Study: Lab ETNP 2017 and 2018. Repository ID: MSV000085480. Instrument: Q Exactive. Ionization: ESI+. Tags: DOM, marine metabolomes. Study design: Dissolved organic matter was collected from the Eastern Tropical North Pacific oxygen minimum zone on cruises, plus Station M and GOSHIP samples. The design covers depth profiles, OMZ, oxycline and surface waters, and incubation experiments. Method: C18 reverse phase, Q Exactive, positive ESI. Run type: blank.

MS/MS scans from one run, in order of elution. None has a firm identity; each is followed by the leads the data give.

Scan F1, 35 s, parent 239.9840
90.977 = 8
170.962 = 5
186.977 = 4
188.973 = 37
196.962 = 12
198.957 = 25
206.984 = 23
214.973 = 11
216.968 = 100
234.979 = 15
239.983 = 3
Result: Likely inorganic or metal-containing ion. (p = 0.80)

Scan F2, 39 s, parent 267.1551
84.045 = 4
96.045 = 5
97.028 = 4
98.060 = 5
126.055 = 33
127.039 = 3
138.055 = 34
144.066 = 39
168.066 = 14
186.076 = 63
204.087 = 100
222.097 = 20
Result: Tentatively CCOC1OC(CO)C(O)C(O)C1NC(C)=O (C10H19NO6, [M+NH4]+). Likely class: Organooxygen compounds. (p = 0.56).
Ranked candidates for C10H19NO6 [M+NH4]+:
56% CCOC1OC(CO)C(O)C(O)C1NC(C)=O
44% not listed
Annotated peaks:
84.045: C4H6NO+ (C6H17NO5 lost)
96.045: C5H6NO+ (C5H17NO5 lost)
98.060: C5H8NO+ (C5H15NO5 lost)
126.055: C6H8NO2+ (C4H15NO4 lost)
138.055: C7H8NO2+ (C3H15NO4 lost)
144.066: C6H10NO3+ (C4H13NO3 lost)
168.066: C8H10NO3+ (C2H13NO3 lost)
186.076: C8H12NO4+ (C2H11NO2 lost)
204.087: C8H14NO5+ (C2H9NO lost)
222.097: C8H16NO6+ (C2H7N lost)

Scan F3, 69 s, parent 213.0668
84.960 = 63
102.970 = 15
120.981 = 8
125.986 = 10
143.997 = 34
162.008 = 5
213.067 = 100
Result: C7H14N2NaO2S+; most likely C7H14N2O2S as [M+Na]+. No structure assigned. (p = 0.78)

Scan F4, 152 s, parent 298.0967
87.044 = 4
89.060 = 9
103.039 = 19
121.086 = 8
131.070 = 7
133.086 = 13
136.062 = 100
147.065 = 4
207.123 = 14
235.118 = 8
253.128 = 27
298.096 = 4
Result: Tentatively 5'-methylthioadenosine, CSCC1OC(n2cnc3c(N)ncnc32)C(O)C1O or a related isomer (C11H15N5O3S, [M+H]+). Likely class: 5'-deoxyribonucleosides. (p = 0.60).
Ranked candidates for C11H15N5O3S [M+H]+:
29% 5'-methylthioadenosine, CSCC1OC(n2cnc3c(N)ncnc32)C(O)C1O
3% CSC1C(O)C(CO)OC1n1cnc2c(N)ncnc21
3% CC1(n2cnc3c(N)ncnc32)OC(CO)C(O)C1S
65% not listed
Annotated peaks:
103.039: C4H7O3+ (C7H9N5S lost)
121.086: C5H13O3+ (C6H3N5S lost)
131.070: C6H11O3+ (C5H5N5S lost)
136.062: C5H6N5+ (C6H10O3S lost)
298.096: precursor

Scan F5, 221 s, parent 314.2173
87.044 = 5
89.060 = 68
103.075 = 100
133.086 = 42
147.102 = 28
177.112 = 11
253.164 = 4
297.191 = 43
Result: Likely hexaethylene glycol monomethyl ether, COCCOCCOCCOCCOCCOCCO (C13H28O7, [M+NH4]+). (p = 0.80).
Ranked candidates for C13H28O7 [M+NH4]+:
80% hexaethylene glycol monomethyl ether, COCCOCCOCCOCCOCCOCCO
20% not listed
Annotated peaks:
87.044: C4H7O2+
89.060: C4H9O2+
103.075: C5H11O2+
133.086: C6H13O3+ (C7H19NO4 lost)
147.102: C7H15O3+ (C6H17NO4 lost)
297.191: C13H29O7+ (NH3 lost)

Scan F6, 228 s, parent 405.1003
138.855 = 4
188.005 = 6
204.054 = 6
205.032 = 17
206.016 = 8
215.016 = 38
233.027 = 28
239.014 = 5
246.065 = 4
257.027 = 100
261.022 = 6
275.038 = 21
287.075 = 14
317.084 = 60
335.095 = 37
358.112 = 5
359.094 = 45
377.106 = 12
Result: Losses from the precursor: CO to 377.106, CH2O2 to 359.094. No formula scored well. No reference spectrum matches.

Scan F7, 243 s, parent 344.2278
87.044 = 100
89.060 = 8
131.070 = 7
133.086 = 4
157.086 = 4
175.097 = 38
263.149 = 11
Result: Tentatively heptaethylene glycol, OCCOCCOCCOCCOCCOCCOCCO or a related isomer (C14H30O8, [M+NH4]+). (p = 0.67).
Ranked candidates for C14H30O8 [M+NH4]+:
34% heptaethylene glycol, OCCOCCOCCOCCOCCOCCOCCO
66% not listed
Annotated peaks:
87.044: C4H7O2+
89.060: C4H9O2+
131.070: C6H11O3+
175.097: C8H15O4+ (C6H19NO4 lost)
263.149: C12H23O6+ (C2H11NO2 lost)

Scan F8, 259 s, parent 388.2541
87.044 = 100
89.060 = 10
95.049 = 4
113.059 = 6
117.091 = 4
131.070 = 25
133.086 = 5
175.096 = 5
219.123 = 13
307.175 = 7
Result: Tentatively Octaethylene glycol, OCCOCCOCCOCCOCCOCCOCCOCCO (C16H34O9, [M+NH4]+). (p = 0.66).
Ranked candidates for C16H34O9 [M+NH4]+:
66% Octaethylene glycol, OCCOCCOCCOCCOCCOCCOCCOCCO
34% not listed
Annotated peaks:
87.044: C4H7O2+
89.060: C4H9O2+
113.059: C6H9O2+
117.091: C6H13O2+
131.070: C6H11O3+
133.086: C6H13O3+
175.096: C8H15O4+
307.175: C14H27O7+ (C2H11NO2 lost)
